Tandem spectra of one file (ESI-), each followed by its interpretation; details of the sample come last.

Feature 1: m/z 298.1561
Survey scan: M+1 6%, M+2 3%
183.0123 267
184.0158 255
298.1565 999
Ion C16H25O3S-, likely [M-H]- of C16H26O3S; structure open. The selected precursor is its M+1 isotope peak. Retention 8.9 min. CE 40.

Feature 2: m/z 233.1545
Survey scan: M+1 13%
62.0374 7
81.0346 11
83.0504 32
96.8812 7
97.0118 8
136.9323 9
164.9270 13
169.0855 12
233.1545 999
Ion formula probably C15H21O2-. Retention 8.6 min. CE 40.
Fragment ions: 81.0346 C5H5O-; 83.0504 C5H7O-; 233.1545 precursor

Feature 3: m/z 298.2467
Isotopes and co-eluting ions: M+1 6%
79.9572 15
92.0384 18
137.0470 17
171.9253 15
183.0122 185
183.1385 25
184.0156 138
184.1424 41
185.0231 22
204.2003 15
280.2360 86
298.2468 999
The ion is C18H33O3-. The selected precursor is its M+1 isotope peak. Retention 9.0 min. CE 40.

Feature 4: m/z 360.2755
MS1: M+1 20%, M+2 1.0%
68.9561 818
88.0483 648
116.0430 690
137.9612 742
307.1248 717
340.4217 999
Ion formula probably C19H38NO5-. This scan alone may not settle the call. Much of the strong signal is not assigned to this ion. Retention 8.7 min. CE 40.

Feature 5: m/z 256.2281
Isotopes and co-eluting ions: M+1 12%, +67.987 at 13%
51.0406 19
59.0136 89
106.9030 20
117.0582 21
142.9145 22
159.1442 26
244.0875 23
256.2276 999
Ion formula probably C15H30NO2-. This scan alone may not settle the call. Retention 8.7 min. CE 40.

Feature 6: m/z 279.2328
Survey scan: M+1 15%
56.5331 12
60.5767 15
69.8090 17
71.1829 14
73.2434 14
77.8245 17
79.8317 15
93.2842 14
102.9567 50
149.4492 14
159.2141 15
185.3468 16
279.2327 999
Ion formula probably C18H31O2-. This scan alone may not settle the call. Retention 8.8 min. CE 40.

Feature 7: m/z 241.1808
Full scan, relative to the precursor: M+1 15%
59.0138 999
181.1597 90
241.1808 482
Ion C14H25O3-, likely [M-H]- of C14H26O3; structure open. Retention 8.6 min. CE 40.
Fragment ions: 59.0138 C2H3O2-; 181.1597 C12H21O- (C2H4O2 lost); 241.1808 precursor

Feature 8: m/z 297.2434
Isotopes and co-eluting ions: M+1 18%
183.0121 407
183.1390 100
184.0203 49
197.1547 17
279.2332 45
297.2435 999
The ion is C18H33O3-. Retention 9.0 min. CE 40.

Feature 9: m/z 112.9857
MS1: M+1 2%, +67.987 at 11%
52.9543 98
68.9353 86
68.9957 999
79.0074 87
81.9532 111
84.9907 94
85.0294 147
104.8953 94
The ion is C2F3O2-. Likely class: Carboxylic acids and derivatives. This scan alone may not settle the call. Retention 8.4 min. CE 40.
Fragment ions: 68.9957 CF3- (CO2 lost); 84.9907 CF3O- (CO lost)

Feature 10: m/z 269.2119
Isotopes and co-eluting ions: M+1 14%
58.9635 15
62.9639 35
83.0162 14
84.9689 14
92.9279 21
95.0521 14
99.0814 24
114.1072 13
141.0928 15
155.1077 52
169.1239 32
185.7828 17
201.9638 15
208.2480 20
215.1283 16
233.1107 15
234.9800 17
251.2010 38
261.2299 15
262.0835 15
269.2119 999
Ion formula probably C16H29O3-. Retention 8.5 min. CE 40.

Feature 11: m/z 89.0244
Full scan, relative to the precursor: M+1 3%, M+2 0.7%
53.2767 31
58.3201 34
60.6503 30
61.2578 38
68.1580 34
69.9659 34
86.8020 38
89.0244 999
The ion is C3H5O3-. This scan alone may not settle the call. Retention 9.0 min. CE 40.

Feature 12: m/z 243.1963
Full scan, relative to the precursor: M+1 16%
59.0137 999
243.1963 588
[M-H]- of C14H28O3; a weak lead is hydroxytetradecanoate, CCCCCCCCCCCC(O)CC(=O)O or something close to it. Likely class: Fatty Acyls. Retention 8.9 min. CE 40.
Fragment ions: 59.0137 C2H3O2-; 243.1963 precursor
Ranked candidates for C14H28O3 [M-H]-: hydroxytetradecanoate, CCCCCCCCCCCC(O)CC(=O)O 67%; not listed 33%

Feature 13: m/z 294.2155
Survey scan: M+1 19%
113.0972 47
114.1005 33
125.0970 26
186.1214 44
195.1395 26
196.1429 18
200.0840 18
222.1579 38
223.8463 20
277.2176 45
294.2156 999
The ion is C18H29O3-. The selected precursor is its M+1 isotope peak. Retention 8.9 min. CE 40.

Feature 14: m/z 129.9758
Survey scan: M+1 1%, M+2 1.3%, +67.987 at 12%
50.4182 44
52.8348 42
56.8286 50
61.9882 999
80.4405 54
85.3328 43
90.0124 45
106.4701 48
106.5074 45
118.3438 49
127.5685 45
Reads as inorganic or metal-containing ion. This scan alone may not settle the call. Retention 8.5 min. CE 40.

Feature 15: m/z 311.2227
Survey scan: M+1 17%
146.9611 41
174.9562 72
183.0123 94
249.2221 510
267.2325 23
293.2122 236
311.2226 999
Likely the lipid FA 18:2;O2 (C18H32O4, [M-H]-). Retention 8.6 min. CE 40.
Fragment ions: 249.2221 C17H29O- (CH2O3 lost); 267.2325 C17H31O2- (CO2 lost); 293.2122 C18H29O3- (H2O lost); 311.2226 precursor

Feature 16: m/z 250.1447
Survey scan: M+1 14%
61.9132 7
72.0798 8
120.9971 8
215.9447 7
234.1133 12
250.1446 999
Ion formula probably C14H20NO3-. Retention 9.0 min. CE 40.

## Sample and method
Species: Mus musculus
Instrument: Thermo Q Exactive HF hybrid Orbitrap
Sample: genotype: wild type; treatment: room temperature control 23 C; time: 2 days; method: negative mode, BEH C18; material: brown adipose tissue
Dataset: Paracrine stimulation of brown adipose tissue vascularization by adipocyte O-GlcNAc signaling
